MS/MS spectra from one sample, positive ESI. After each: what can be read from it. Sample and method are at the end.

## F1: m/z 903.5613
903.5599	52
886.5467	13
885.5562	18	C55H73N4O6+
627.2730	10
626.2693	38
625.2656	100	C35H37N4O7+
624.2579	14	C35H36N4O7+•
607.2538	19	C35H35N4O6+
606.2458	7	C37H36NO7+
581.2765	12	C34H37N4O5+
566.2487	10
565.2440	44	C33H33N4O5+
539.2592	14
538.2568	35
537.2494	19	C32H33N4O4+
535.2301	11	C29H33N3O7+•
521.2527	7
503.2416	14
Result: Best ion formula, uncertain: C55H75N4O7+. This ion alone may not settle the call. Retention time: 12.1 min.

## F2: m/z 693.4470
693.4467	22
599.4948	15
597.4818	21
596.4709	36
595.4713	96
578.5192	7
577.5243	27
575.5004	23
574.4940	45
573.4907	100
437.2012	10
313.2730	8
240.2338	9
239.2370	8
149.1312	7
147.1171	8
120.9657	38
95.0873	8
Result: Ion formula C37H67NaO8P+; adduct and structure open. This scan alone may not settle the call. Retention time: 12.1 min.

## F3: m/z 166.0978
166.1003	5
148.0866	26	C8H10N3+
147.0921	7
146.0880	5
137.0926	8
136.1034	8
134.0819	4
132.0666	5
125.0813	11
124.0874	100	C6H10N3+
123.0916	9	C7H11N2+
123.0801	5
123.0626	4
122.0792	5
110.0594	5	C6H8NO+
109.0416	4
108.0546	8	C5H6N3+
107.0593	20	C6H7N2+
Result: C8H12N3O+; most likely C8H11N3O as [M+H]+. No structure assigned. This scan alone may not settle the call. Retention time: 12.2 min.
Ranked candidates for C8H11N3O [M+H]+: N-(2,5-dimethylpyrimidin-4-yl)acetamide, CC(=O)Nc1nc(C)ncc1C (in silico), p=8% | CC(=O)Nc1cnc(C)nc1C (in silico), p=4% | CC(=O)Nc1nc(C)cnc1C (in silico), p=3% | other, p=85%

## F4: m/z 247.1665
189.1128	4
165.1130	12	C8H13N4+
149.0896	3
148.0871	31	C8H10N3+
125.0892	10
124.0867	100	C6H10N3+
107.0609	10	C6H7N2+
Result: Best ion formula, uncertain: C12H19N6+. Retention time: 12.2 min.

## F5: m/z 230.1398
230.1400	100	C12H16N5+ precursor
212.0944	3
190.1065	9
189.1130	33	C10H13N4+
188.1245	5
187.0996	5
181.0971	3
174.0920	4
172.0911	7
162.1041	3
150.0856	3
149.0799	18
148.0862	74	C8H10N3+
147.0765	3
131.0592	5
130.0553	3
124.0866	33	C6H10N3+
107.0606	16	C6H7N2+
Result: Ion formula C12H16N5+; adduct and structure open. Likely class: Diazines. This scan alone may not settle the call. Retention time: 12.3 min.

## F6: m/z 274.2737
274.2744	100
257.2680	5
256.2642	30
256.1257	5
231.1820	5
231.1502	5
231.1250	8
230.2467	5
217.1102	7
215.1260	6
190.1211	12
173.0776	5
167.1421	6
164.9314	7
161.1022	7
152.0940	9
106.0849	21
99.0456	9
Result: Ion formula C16H36NO2+; adduct and structure open. Retention time: 12.3 min.

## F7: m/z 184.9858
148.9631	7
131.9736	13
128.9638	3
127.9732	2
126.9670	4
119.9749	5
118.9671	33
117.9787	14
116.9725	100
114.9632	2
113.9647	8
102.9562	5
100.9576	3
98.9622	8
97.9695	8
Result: Reads as inorganic or metal-containing ion. Retention time: 12.4 min.

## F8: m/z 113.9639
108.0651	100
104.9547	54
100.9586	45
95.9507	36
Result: Reads as inorganic or metal-containing ion. This scan alone may not settle the call. Retention time: 12.5 min.

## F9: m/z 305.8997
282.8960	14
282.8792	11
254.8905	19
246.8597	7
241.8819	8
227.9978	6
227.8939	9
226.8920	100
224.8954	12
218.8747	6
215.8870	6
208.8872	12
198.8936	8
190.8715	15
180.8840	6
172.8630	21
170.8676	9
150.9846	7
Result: Reads as inorganic or metal-containing ion. Retention time: 12.5 min.

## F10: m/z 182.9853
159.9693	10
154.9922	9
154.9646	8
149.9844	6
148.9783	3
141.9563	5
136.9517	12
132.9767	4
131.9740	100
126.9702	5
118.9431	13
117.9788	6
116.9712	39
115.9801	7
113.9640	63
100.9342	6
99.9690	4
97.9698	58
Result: Reads as inorganic or metal-containing ion. Retention time: 12.6 min.

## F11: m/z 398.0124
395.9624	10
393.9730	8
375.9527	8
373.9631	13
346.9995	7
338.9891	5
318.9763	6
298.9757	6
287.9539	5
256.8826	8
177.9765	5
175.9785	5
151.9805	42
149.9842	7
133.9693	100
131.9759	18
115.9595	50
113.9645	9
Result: Reads as inorganic or metal-containing ion. Retention time: 12.9 min.

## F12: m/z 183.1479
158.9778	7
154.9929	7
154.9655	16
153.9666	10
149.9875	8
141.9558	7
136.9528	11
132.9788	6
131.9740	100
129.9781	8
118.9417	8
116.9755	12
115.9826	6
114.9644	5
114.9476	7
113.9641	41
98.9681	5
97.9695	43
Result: Reads as inorganic or metal-containing ion. Retention time: 13.0 min.

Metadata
Organism or sample type: Atta texana
Mass spectrometer: maXis
Study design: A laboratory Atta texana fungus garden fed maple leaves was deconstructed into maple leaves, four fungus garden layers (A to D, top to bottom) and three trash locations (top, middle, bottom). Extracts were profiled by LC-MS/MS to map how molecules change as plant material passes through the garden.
Sample metadata: method: C18 reversed phase LC, maXis Q-TOF, ESI positive; material: fungus garden; extract: dichloromethane-methanol (2:1); setting: fungus garden layer A
Dataset: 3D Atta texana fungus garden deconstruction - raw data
Tags: Atta texana, Fungus-growing Atta texana
Repository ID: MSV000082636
